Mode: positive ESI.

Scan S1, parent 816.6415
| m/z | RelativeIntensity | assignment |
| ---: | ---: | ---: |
| 83.086 | 10 | C6H11+ |
| 85.101 | 46 | C6H13+ |
| 87.044 | 16 | C4H7O2+ |
| 89.060 | 100 | C4H9O2+ |
| 97.101 | 12 | C7H13+ |
| 99.117 | 5 | C7H15+ |
| 111.117 | 6 | C8H15+ |
| 117.091 | 29 | C6H13O2+ |
| 129.091 | 4 | C7H13O2+ |
| 133.086 | 22 | C6H13O3+ |
| 161.118 | 5 | C8H17O3+ |
| 177.112 | 12 | C8H17O4+ |
| 285.279 | 10 | C18H37O2+ |
| 329.306 | 5 | C20H41O3+ |
-> Tentatively CCCCCCCCCCCCCOCCOCCOCCOCCOCCOCCOCCOCCOCCOCCOCCOCCOCCCCC or a related isomer (C42H86O13, [M+NH4]+). Likely class: Organooxygen compounds. Eluted at 7.9 min.

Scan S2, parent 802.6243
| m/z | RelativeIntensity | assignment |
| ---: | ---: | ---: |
| 83.086 | 8 | C6H11+ |
| 85.101 | 49 | C6H13+ |
| 87.044 | 19 | C4H7O2+ |
| 89.060 | 100 | C4H9O2+ |
| 97.101 | 12 | C7H13+ |
| 99.117 | 5 | C7H15+ |
| 111.117 | 6 | C8H15+ |
| 117.091 | 28 | C6H13O2+ |
| 133.086 | 22 | C6H13O3+ |
| 161.118 | 4 |  |
| 177.113 | 11 | C8H17O4+ |
| 257.248 | 6 | C16H33O2+ |
| 285.279 | 7 | C18H37O2+ |
| 301.274 | 4 |  |
-> Tentatively CCCCCCCCCCCCCCCCCOCCOCCOCCOCCOCCOCCOCCOCCOCCOCCOCCOCCO or a related isomer (C41H84O13, [M+NH4]+). Likely class: Organooxygen compounds. Eluted at 7.7 min.

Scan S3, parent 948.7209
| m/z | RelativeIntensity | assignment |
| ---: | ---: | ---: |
| 83.086 | 4 | C6H11+ |
| 85.101 | 44 | C6H13+ |
| 87.044 | 19 | C4H7O2+ |
| 89.060 | 100 | C4H9O2+ |
| 97.101 | 9 | C7H13+ |
| 99.117 | 5 | C7H15+ |
| 111.117 | 6 | C8H15+ |
| 117.091 | 30 | C6H13O2+ |
| 133.086 | 23 | C6H13O3+ |
| 161.117 | 4 | C8H17O3+ |
| 169.195 | 4 |  |
| 177.112 | 10 | C8H17O4+ |
| 257.248 | 9 | C16H33O2+ |
| 301.274 | 5 | C18H37O3+ |
-> Ion C48H102NO16+, likely [M+NH4]+ of C48H98O16; structure open. Eluted at 7.7 min.
Possible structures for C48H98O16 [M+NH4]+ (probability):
- CCCCCCCCCCCCCCCCCCOCCOCCOCCOCCOCCOCCOCCOCCOCCOCCOCCOCCOCCOCCOCCO, p=0.48
- something else, p=0.52

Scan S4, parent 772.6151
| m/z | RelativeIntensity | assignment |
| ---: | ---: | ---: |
| 85.101 | 64 | C6H13+ |
| 87.044 | 15 | C4H7O2+ |
| 89.060 | 100 | C4H9O2+ |
| 97.101 | 13 | C7H13+ |
| 99.117 | 8 | C7H15+ |
| 111.117 | 10 | C8H15+ |
| 117.091 | 34 | C6H13O2+ |
| 133.086 | 21 | C6H13O3+ |
| 169.195 | 7 | C12H25+ |
| 175.133 | 9 | C9H19O3+ |
| 177.113 | 7 | C8H17O4+ |
| 213.222 | 8 | C14H29O+ |
| 257.248 | 13 | C16H33O2+ |
| 301.274 | 20 | C18H37O3+ |
-> Tentatively CCCCCCCCCCCCCCCCCCOCCOCCOCCOCCOCCOCCOCCOCCOCCOCCOCCO or a related isomer (C40H82O12, [M+NH4]+). Likely class: Organooxygen compounds. Eluted at 7.9 min.

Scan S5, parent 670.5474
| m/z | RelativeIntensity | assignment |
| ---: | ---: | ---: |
| 83.086 | 3 |  |
| 85.101 | 36 | C6H13+ |
| 87.044 | 7 | C4H7O2+ |
| 89.060 | 100 |  |
| 97.101 | 7 | C7H13+ |
| 99.117 | 5 | C7H15+ |
| 111.117 | 4 | C8H15+ |
| 117.091 | 12 | C6H13O2+ |
| 131.107 | 13 | C7H15O2+ |
| 133.086 | 4 |  |
| 175.133 | 4 |  |
| 177.112 | 9 |  |
| 257.248 | 21 | C16H33O2+ |
| 301.275 | 3 |  |
-> Tentatively CCCCCCCCCCCCCCOCC(C)OCC(C)OCC(C)OCCOCCOCCOCCOCCOCCO or a related isomer (C35H72O10, [M+NH4]+). Likely class: Organooxygen compounds. Eluted at 7.7 min.

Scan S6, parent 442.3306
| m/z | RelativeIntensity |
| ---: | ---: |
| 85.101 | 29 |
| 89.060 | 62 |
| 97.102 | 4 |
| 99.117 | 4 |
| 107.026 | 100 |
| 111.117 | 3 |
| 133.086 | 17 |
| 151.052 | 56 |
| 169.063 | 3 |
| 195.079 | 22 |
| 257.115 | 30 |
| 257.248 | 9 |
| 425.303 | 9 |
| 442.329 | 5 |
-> Formula candidates: C21H49NO6P+ 0.75. Under C21H49NO6P+: fragment formulas: 425.303 C21H46O6P+, 257.248 C16H33O2+, 257.115 C9H22O6P+, 195.079 C7H16O4P+, 151.052 C5H12O3P+, 85.101 C6H13+. Eluted at 7.6 min.

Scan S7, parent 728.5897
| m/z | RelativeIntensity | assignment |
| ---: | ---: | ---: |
| 83.086 | 3 |  |
| 85.101 | 36 | C6H13+ |
| 87.044 | 8 | C4H7O2+ |
| 89.060 | 100 |  |
| 97.101 | 7 | C7H13+ |
| 99.117 | 4 |  |
| 111.117 | 4 |  |
| 117.091 | 10 | C6H13O2+ |
| 131.107 | 11 | C7H15O2+ |
| 133.086 | 4 |  |
| 175.133 | 3 |  |
| 177.112 | 9 |  |
| 257.248 | 25 | C16H33O2+ |
| 301.274 | 4 | C18H37O3+ |
-> Tentatively CCCCCCCCCCCCOCC(C)OCC(C)OCC(C)OCC(C)OCC(C)OCC(C)OCCOCCOCCOCCO or a related isomer (C38H78O11, [M+NH4]+). Likely class: Organooxygen compounds. Eluted at 7.9 min.

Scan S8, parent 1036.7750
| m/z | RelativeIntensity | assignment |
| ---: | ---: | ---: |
| 83.086 | 4 | C6H11+ |
| 85.101 | 41 | C6H13+ |
| 87.044 | 22 | C4H7O2+ |
| 89.060 | 100 | C4H9O2+ |
| 97.101 | 8 | C7H13+ |
| 99.117 | 5 | C7H15+ |
| 111.117 | 4 | C8H15+ |
| 117.091 | 32 | C6H13O2+ |
| 129.091 | 5 | C7H13O2+ |
| 133.086 | 27 | C6H13O3+ |
| 161.117 | 5 | C8H17O3+ |
| 177.113 | 12 | C8H17O4+ |
| 257.248 | 9 | C16H33O2+ |
| 301.274 | 6 | C18H37O3+ |
-> Ion C52H110NO18+, likely [M+NH4]+ of C52H106O18; structure open. Eluted at 7.6 min.
Possible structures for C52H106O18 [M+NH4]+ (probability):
- CCCCCCCCCCCCCCCCCCOCCOCCOCCOCCOCCOCCOCCOCCOCCOCCOCCOCCOCCOCCOCCOCCOCCO, p=0.48
- something else, p=0.52

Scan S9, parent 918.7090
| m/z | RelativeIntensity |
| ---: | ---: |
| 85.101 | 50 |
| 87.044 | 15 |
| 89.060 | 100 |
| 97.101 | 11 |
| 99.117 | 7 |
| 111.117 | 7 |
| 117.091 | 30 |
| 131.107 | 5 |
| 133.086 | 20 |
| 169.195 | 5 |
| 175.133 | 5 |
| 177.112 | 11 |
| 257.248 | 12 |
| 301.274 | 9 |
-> By mass alone: 133.086 C6H13O3+, 117.091 C6H13O2+, 111.117 C8H15+, 99.117 C7H15+, 97.101 C7H13+, 89.060 C4H9O2+, 87.044 C4H7O2+, 85.101 C6H13+. Commonly read as 133.086 (polyethylene glycol unit), 89.060 (polyethylene glycol unit), though other structures fit. Eluted at 7.9 min.

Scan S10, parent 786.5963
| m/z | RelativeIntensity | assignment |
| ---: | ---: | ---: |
| 83.086 | 4 | C6H11+ |
| 85.101 | 30 | C6H13+ |
| 87.044 | 22 | C4H7O2+ |
| 89.060 | 73 | C4H9O2+ |
| 97.102 | 6 | C7H13+ |
| 99.117 | 3 |  |
| 101.060 | 3 |  |
| 111.117 | 3 |  |
| 117.091 | 9 | C6H13O2+ |
| 133.086 | 15 | C6H13O3+ |
| 177.112 | 9 | C8H17O4+ |
| 257.248 | 8 | C16H33O2+ |
| 311.295 | 100 | C20H39O2+ |
| 786.590 | 12 | C40H84NO13+ (precursor) |
-> Tentatively CCCCCCCCCCCCCCCCCC(=O)OCCOCCOCCOCCOCCOCCOCCOCCOCCOCCOCCO or a related isomer (C40H80O13, [M+NH4]+). Eluted at 8.0 min.
Possible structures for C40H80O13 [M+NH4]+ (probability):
- CCCCCCCCCCCCCCCCCC(=O)OCCOCCOCCOCCOCCOCCOCCOCCOCCOCCOCCO, p=0.40
- something else, p=0.60

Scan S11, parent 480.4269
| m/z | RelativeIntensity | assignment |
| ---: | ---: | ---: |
| 83.086 | 14 | C6H11+ |
| 85.101 | 100 | C6H13+ |
| 87.081 | 31 | C5H11O+ |
| 89.060 | 25 |  |
| 97.101 | 21 | C7H13+ |
| 99.117 | 14 | C7H15+ |
| 103.076 | 34 | C5H11O2+ |
| 111.117 | 16 | C8H15+ |
| 113.133 | 9 | C8H17+ |
| 117.091 | 12 | C6H13O2+ |
| 169.195 | 6 | C12H25+ |
| 271.264 | 35 |  |
| 329.306 | 18 |  |
| 463.401 | 11 | C26H55O6+ (NH3 lost) |
-> Ion C26H58NO6+, likely [M+NH4]+ of C26H54O6; structure open. Likely class: Organooxygen compounds. Eluted at 7.8 min.
Possible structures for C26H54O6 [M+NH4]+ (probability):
- CCCCCCCCCCCCOCCOCC(C)OCC(C)OCC(C)OCC(C)O (in silico), p=0.10
- something else, p=0.90

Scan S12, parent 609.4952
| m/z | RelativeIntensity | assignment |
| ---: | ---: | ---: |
| 83.086 | 8 | C6H11+ |
| 85.101 | 100 | C6H13+ |
| 87.044 | 15 | C4H7O2+ |
| 87.081 | 10 | C5H11O+ |
| 89.060 | 67 |  |
| 97.101 | 15 | C7H13+ |
| 99.117 | 13 | C7H15+ |
| 111.117 | 12 | C8H15+ |
| 113.133 | 7 | C8H17+ |
| 117.091 | 17 | C6H13O2+ |
| 133.086 | 8 |  |
| 169.195 | 8 | C12H25+ |
| 213.222 | 7 | C14H29O+ |
| 301.274 | 9 | C18H37O3+ |
-> Tentatively CCCCCCCCCCCCOCC(C)OCC(C)OCC(C)OCC(C)OCC(C)OCCOCCOCCO or a related isomer (C33H68O9, [M+H]+). Likely class: Organooxygen compounds. Eluted at 7.9 min.

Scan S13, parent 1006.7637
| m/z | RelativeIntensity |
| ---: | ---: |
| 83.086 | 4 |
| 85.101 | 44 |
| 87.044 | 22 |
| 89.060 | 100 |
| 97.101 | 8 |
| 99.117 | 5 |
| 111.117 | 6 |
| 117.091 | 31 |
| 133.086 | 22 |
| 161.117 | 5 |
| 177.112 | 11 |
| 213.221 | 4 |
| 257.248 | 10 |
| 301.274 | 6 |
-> By mass alone: 133.086 C6H13O3+, 117.091 C6H13O2+, 111.117 C8H15+, 97.101 C7H13+, 89.060 C4H9O2+, 87.044 C4H7O2+, 85.101 C6H13+. Commonly read as 133.086 (polyethylene glycol unit), 89.060 (polyethylene glycol unit), though other structures fit. Eluted at 7.9 min.

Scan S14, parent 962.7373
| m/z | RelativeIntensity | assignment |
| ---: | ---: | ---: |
| 83.086 | 5 | C6H11+ |
| 85.101 | 46 | C6H13+ |
| 87.044 | 18 | C4H7O2+ |
| 89.060 | 100 | C4H9O2+ |
| 97.101 | 9 | C7H13+ |
| 99.117 | 6 | C7H15+ |
| 111.117 | 6 | C8H15+ |
| 117.091 | 31 | C6H13O2+ |
| 133.086 | 21 | C6H13O3+ |
| 161.118 | 5 | C8H17O3+ |
| 177.112 | 11 | C8H17O4+ |
| 213.222 | 4 | C14H29O+ |
| 257.248 | 11 | C16H33O2+ |
| 301.274 | 5 | C18H37O3+ |
-> Ion C49H104NO16+, likely [M+NH4]+ of C49H100O16; structure open. Eluted at 7.9 min.

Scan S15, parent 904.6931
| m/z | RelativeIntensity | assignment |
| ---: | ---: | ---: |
| 83.086 | 10 | C6H11+ |
| 85.101 | 43 | C6H13+ |
| 87.044 | 24 | C4H7O2+ |
| 89.060 | 100 | C4H9O2+ |
| 97.101 | 11 | C7H13+ |
| 99.117 | 3 |  |
| 111.117 | 5 | C8H15+ |
| 117.091 | 31 | C6H13O2+ |
| 129.091 | 3 |  |
| 133.086 | 25 | C6H13O3+ |
| 161.118 | 5 | C8H17O3+ |
| 177.113 | 11 | C8H17O4+ |
| 285.279 | 9 | C18H37O2+ |
| 329.306 | 5 | C20H41O3+ |
-> Ion C46H98NO15+, likely [M+NH4]+ of C46H94O15; structure open. Likely class: Organooxygen compounds. Eluted at 7.8 min.
Possible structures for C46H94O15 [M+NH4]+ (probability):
- CCCCCCCCCCCCCCCCCCOCCOCCOCCOCCOCCOCCOCCOCCOCCOCCOCCOCCOCCOCCO, p=0.48
- something else, p=0.52

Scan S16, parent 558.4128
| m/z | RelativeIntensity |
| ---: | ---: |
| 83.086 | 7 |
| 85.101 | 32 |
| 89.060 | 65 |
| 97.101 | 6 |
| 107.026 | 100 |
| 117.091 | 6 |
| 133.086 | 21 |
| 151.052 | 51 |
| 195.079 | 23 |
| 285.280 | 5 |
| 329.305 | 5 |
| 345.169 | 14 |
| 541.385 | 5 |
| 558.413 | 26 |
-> By mass alone: 133.086 C6H13O3+, 117.091 C6H13O2+, 97.101 C7H13+, 89.060 C4H9O2+, 85.101 C6H13+, 83.086 C6H11+. Commonly read as 133.086 (polyethylene glycol unit), 89.060 (polyethylene glycol unit), though other structures fit. Eluted at 8.0 min.

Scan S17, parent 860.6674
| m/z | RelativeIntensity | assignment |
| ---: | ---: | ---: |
| 83.086 | 9 | C6H11+ |
| 85.101 | 46 | C6H13+ |
| 87.044 | 17 | C4H7O2+ |
| 89.060 | 100 | C4H9O2+ |
| 97.101 | 12 | C7H13+ |
| 99.117 | 4 | C7H15+ |
| 111.117 | 7 | C8H15+ |
| 117.091 | 33 | C6H13O2+ |
| 133.086 | 23 | C6H13O3+ |
| 161.118 | 5 | C8H17O3+ |
| 175.133 | 4 |  |
| 177.112 | 11 | C8H17O4+ |
| 285.279 | 8 | C18H37O2+ |
| 329.306 | 4 |  |
-> Tentatively CCCCCCCCCCCCCCCCCCOCCOCCOCCOCCOCCOCCOCCOCCOCCOCCOCCOCCOCCO or a related isomer (C44H90O14, [M+NH4]+). Likely class: Organooxygen compounds. Eluted at 7.9 min.

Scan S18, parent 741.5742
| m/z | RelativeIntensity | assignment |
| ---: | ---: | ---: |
| 83.086 | 4 | C6H11+ |
| 85.101 | 44 | C6H13+ |
| 87.044 | 13 | C4H7O2+ |
| 87.081 | 4 |  |
| 89.060 | 100 | C4H9O2+ |
| 97.101 | 7 | C7H13+ |
| 99.117 | 5 | C7H15+ |
| 111.117 | 5 | C8H15+ |
| 117.091 | 18 | C6H13O2+ |
| 131.107 | 5 | C7H15O2+ |
| 133.086 | 12 | C6H13O3+ |
| 169.195 | 3 |  |
| 177.112 | 8 | C8H17O4+ |
| 257.248 | 7 | C16H33O2+ |
-> Ion C39H81O12+, likely [M+H]+ of C39H80O12; structure open. Eluted at 7.7 min.
Possible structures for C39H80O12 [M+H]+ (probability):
- CCCCCCCCCCCCOCCOCCOCCOCCOCCOCCOCCOCCOCCOCCOCCOCC(C)CC, p=0.15
- CCCCCCCCCCCCOCCOCCOCCOCCOCCOCCOCCOCCOCCOCCOCCOCCCCC, p=0.12
- CCCCCCCCCCCCOCC(C)OCC(C)OCC(C)OCC(C)OCC(C)OCCOCCOCCOCCOCCOCCO, p=0.05
- something else, p=0.68

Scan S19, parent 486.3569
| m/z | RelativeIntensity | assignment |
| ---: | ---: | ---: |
| 85.101 | 26 | C6H13+ |
| 89.060 | 63 |  |
| 97.101 | 5 | C7H13+ |
| 107.026 | 100 | C4H8ClO+ |
| 111.117 | 3 |  |
| 117.091 | 4 | C6H13O2+ |
| 133.086 | 18 |  |
| 151.052 | 54 | C6H12ClO2+ |
| 177.113 | 6 |  |
| 195.079 | 28 | C8H16ClO3+ |
| 257.248 | 6 | C16H33O2+ |
| 301.142 | 20 | C12H26ClO6+ (C12H27N lost) |
| 469.329 | 6 | C24H50ClO6+ (NH3 lost) |
| 486.357 | 12 | C24H53ClNO6+ (precursor) |
-> Tentatively CCCCCCCCCCCCOCCOCCOCCOCCOCCOCCCl or a related isomer (C24H49ClO6, [M+NH4]+). Likely class: Organooxygen compounds. Eluted at 7.5 min.
Possible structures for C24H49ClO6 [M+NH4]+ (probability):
- CCCCCCCCCCCCOCCOCCOCCOCCOCCOCCCl, p=0.63
- something else, p=0.37

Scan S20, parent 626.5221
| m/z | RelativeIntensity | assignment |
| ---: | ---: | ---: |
| 83.086 | 10 | C6H11+ |
| 85.101 | 100 | C6H13+ |
| 87.044 | 15 | C4H7O2+ |
| 89.060 | 74 |  |
| 97.101 | 20 | C7H13+ |
| 99.117 | 14 | C7H15+ |
| 111.117 | 14 | C8H15+ |
| 117.091 | 30 | C6H13O2+ |
| 133.086 | 12 |  |
| 169.195 | 13 | C12H25+ |
| 175.133 | 14 | C9H19O3+ |
| 213.222 | 12 | C14H29O+ |
| 257.248 | 10 | C16H33O2+ |
| 301.274 | 33 | C18H37O3+ |
-> Ion C33H72NO9+, likely [M+NH4]+ of C33H68O9; structure open. Likely class: Organooxygen compounds. Eluted at 7.8 min.
Possible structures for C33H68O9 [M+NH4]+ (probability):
- CCCCCCCCCCCCOCCOCCOCCOC(C)COC(C)COC(C)COC(C)COC(C)CO (in silico), p=0.08
- CCCCCCCCCCCCOCCOCCOCCOCC(C)OCC(C)OCC(C)OCC(C)OCC(C)O (in silico), p=0.03
- something else, p=0.89

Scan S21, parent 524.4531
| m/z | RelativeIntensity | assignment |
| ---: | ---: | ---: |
| 85.101 | 23 | C6H13+ |
| 87.044 | 10 | C4H7O2+ |
| 89.060 | 100 |  |
| 97.101 | 5 | C7H13+ |
| 99.117 | 3 |  |
| 111.117 | 3 |  |
| 117.091 | 4 | C6H13O2+ |
| 131.107 | 18 | C7H15O2+ |
| 147.102 | 4 | C7H15O3+ |
| 257.248 | 22 | C16H33O2+ |
| 315.290 | 17 |  |
| 507.426 | 3 |  |
-> Tentatively CCCCCCCCCCCCOCC(C)OCC(C)OCC(C)OCC(C)OCCOCCO or a related isomer (C28H58O7, [M+NH4]+). Likely class: Organooxygen compounds. Eluted at 7.7 min.

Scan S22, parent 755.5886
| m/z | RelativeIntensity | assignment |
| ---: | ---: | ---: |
| 85.101 | 74 | C6H13+ |
| 87.044 | 17 | C4H7O2+ |
| 87.081 | 7 | C5H11O+ |
| 89.060 | 100 | C4H9O2+ |
| 97.101 | 12 | C7H13+ |
| 99.117 | 8 | C7H15+ |
| 111.117 | 7 | C8H15+ |
| 113.133 | 6 | C8H17+ |
| 117.091 | 30 | C6H13O2+ |
| 131.107 | 7 | C7H15O2+ |
| 133.086 | 17 | C6H13O3+ |
| 169.196 | 6 | C12H25+ |
| 177.112 | 6 | C8H17O4+ |
| 301.275 | 8 | C18H37O3+ |
-> Ion C40H83O12+, likely [M+H]+ of C40H82O12; structure open. Likely class: Organooxygen compounds. Eluted at 7.9 min.
Possible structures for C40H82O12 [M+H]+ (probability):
- CCCCCCCCCCCCOCCOCCOCCOCCOCCOCCOCCOCCOCCOCCOCCOCCCCCC, p=0.30
- CCCCCCCCCCCCOCC(C)OCC(C)OCC(C)OCC(C)OCC(C)OCC(C)OCCOCCOCCOCCOCCO, p=0.08
- CCCCCCCCCCCCCCCCCCOCCOCCOCCOCCOCCOCCOCCOCCOCCOCCOCCO, p=0.03
- something else, p=0.59

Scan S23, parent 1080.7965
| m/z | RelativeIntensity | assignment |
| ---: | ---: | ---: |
| 83.086 | 5 | C6H11+ |
| 85.101 | 36 | C6H13+ |
| 87.044 | 24 | C4H7O2+ |
| 89.060 | 100 | C4H9O2+ |
| 97.102 | 7 | C7H13+ |
| 99.117 | 5 | C7H15+ |
| 111.117 | 5 | C8H15+ |
| 113.060 | 4 |  |
| 117.091 | 34 | C6H13O2+ |
| 129.091 | 4 |  |
| 133.086 | 28 | C6H13O3+ |
| 161.118 | 6 | C8H17O3+ |
| 177.113 | 11 | C8H17O4+ |
| 257.248 | 7 | C16H33O2+ |
-> Ion C54H114NO19+, likely [M+NH4]+ of C54H110O19; structure open. This scan alone may not settle the call. Eluted at 7.6 min.
Possible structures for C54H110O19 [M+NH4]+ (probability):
- CCCCCCCCCCCCCCCCCCOCCOCCOCCOCCOCCOCCOCCOCCOCCOCCOCCOCCOCCOCCOCCOCCOCCOCCO, p=0.34
- something else, p=0.66

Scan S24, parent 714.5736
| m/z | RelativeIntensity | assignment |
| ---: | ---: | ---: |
| 85.101 | 69 | C6H13+ |
| 87.044 | 15 | C4H7O2+ |
| 89.060 | 100 |  |
| 97.101 | 14 | C7H13+ |
| 99.117 | 10 | C7H15+ |
| 111.117 | 11 | C8H15+ |
| 117.091 | 37 | C6H13O2+ |
| 133.086 | 20 |  |
| 169.195 | 7 | C12H25+ |
| 175.133 | 9 | C9H19O3+ |
| 177.112 | 7 |  |
| 213.222 | 8 | C14H29O+ |
| 257.248 | 12 | C16H33O2+ |
| 301.274 | 21 | C18H37O3+ |
-> Tentatively CCCCCCCCCCCCCCCCCOCCOCCOCCOCCOCCOCCOCCOCCOCCOCCO or a related isomer (C37H76O11, [M+NH4]+). Likely class: Organooxygen compounds. Eluted at 7.7 min.

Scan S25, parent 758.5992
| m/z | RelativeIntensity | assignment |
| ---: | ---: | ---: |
| 85.101 | 46 | C6H13+ |
| 87.044 | 15 | C4H7O2+ |
| 89.060 | 100 | C4H9O2+ |
| 97.101 | 10 | C7H13+ |
| 99.117 | 6 | C7H15+ |
| 111.117 | 6 | C8H15+ |
| 117.091 | 27 | C6H13O2+ |
| 131.107 | 6 | C7H15O2+ |
| 133.086 | 15 | C6H13O3+ |
| 175.133 | 5 | C9H19O3+ |
| 177.112 | 11 | C8H17O4+ |
| 213.222 | 5 | C14H29O+ |
| 257.248 | 16 | C16H33O2+ |
| 301.274 | 7 | C18H37O3+ |
-> Tentatively CCCCCCCCCCCCCCCCCOCCOCCOCCOCCOCCOCCOCCOCCOCCOCCOCCO or a related isomer (C39H80O12, [M+NH4]+). Likely class: Organooxygen compounds. Eluted at 7.6 min.

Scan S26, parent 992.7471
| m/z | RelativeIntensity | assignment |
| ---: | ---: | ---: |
| 83.086 | 4 |  |
| 85.101 | 41 | C6H13+ |
| 87.044 | 22 | C4H7O2+ |
| 89.060 | 100 | C4H9O2+ |
| 97.101 | 8 | C7H13+ |
| 99.117 | 5 | C7H15+ |
| 111.117 | 5 | C8H15+ |
| 117.091 | 30 | C6H13O2+ |
| 129.091 | 4 |  |
| 133.086 | 23 | C6H13O3+ |
| 161.117 | 5 | C8H17O3+ |
| 177.113 | 10 | C8H17O4+ |
| 257.248 | 9 | C16H33O2+ |
| 301.274 | 5 | C18H37O3+ |
-> Tentatively CCCCCCCCCCCCCCCCCCOCCOCCOCCOCCOCCOCCOCCOCCOCCOCCOCCOCCOCCOCCOCCOCCO or a related isomer (C50H102O17, [M+NH4]+). Eluted at 7.6 min.
Possible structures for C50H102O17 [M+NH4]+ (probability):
- CCCCCCCCCCCCCCCCCCOCCOCCOCCOCCOCCOCCOCCOCCOCCOCCOCCOCCOCCOCCOCCOCCO, p=0.51
- CC(C)CCCCCCCCCCCCCCCOCCOCCOCCOCCOCCOCCOCCOCCOCCOCCOCCOCCOCCOCCOCCOCCO, p=0.04
- something else, p=0.45

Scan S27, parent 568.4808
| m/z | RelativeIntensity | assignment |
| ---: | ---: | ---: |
| 85.101 | 100 | C6H13+ |
| 87.044 | 13 | C4H7O2+ |
| 89.060 | 69 |  |
| 97.101 | 20 | C7H13+ |
| 99.117 | 16 | C7H15+ |
| 111.117 | 16 | C8H15+ |
| 113.133 | 10 | C8H17+ |
| 117.091 | 31 | C6H13O2+ |
| 133.086 | 12 |  |
| 169.195 | 12 | C12H25+ |
| 175.133 | 15 | C9H19O3+ |
| 213.222 | 13 | C14H29O+ |
| 257.248 | 10 | C16H33O2+ |
| 301.274 | 37 | C18H37O3+ |
-> Tentatively CCCCCCCCCCCCOCC(C)OCC(C)OCC(C)OCC(C)OCCOCCOCCO or a related isomer (C30H62O8, [M+NH4]+). Likely class: Organooxygen compounds. Eluted at 7.6 min.

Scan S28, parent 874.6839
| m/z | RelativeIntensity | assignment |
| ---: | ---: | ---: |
| 83.086 | 4 | C6H11+ |
| 85.101 | 43 | C6H13+ |
| 87.044 | 14 | C4H7O2+ |
| 89.060 | 100 | C4H9O2+ |
| 97.101 | 9 | C7H13+ |
| 99.117 | 5 | C7H15+ |
| 111.117 | 5 | C8H15+ |
| 117.091 | 24 | C6H13O2+ |
| 131.107 | 5 | C7H15O2+ |
| 133.086 | 15 | C6H13O3+ |
| 161.117 | 4 |  |
| 177.112 | 11 | C8H17O4+ |
| 257.248 | 14 | C16H33O2+ |
| 301.274 | 6 | C18H37O3+ |
-> Ion C45H96NO14+, likely [M+NH4]+ of C45H92O14; structure open. Eluted at 8.0 min.

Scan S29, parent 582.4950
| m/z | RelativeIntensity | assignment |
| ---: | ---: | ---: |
| 83.086 | 3 |  |
| 85.101 | 26 | C6H13+ |
| 87.044 | 10 | C4H7O2+ |
| 87.081 | 2 |  |
| 89.060 | 100 |  |
| 97.101 | 5 | C7H13+ |
| 99.117 | 3 |  |
| 111.117 | 3 |  |
| 117.091 | 4 |  |
| 131.107 | 14 | C7H15O2+ |
| 147.102 | 3 |  |
| 257.248 | 11 | C16H33O2+ |
| 315.290 | 9 | C19H39O3+ |
-> Tentatively CCCCCCCCCCCCCCOCC(C)OCC(C)OCC(C)OCCOCCOCCOCCO or a related isomer (C31H64O8, [M+NH4]+). Likely class: Organooxygen compounds. Eluted at 7.9 min.

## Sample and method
Source given for the study: Homo sapiens
MS platform: Q Exactive
Setting: house
Material: surface swab
Extract: ethanol
Study: Homechem LCMS data
Tags: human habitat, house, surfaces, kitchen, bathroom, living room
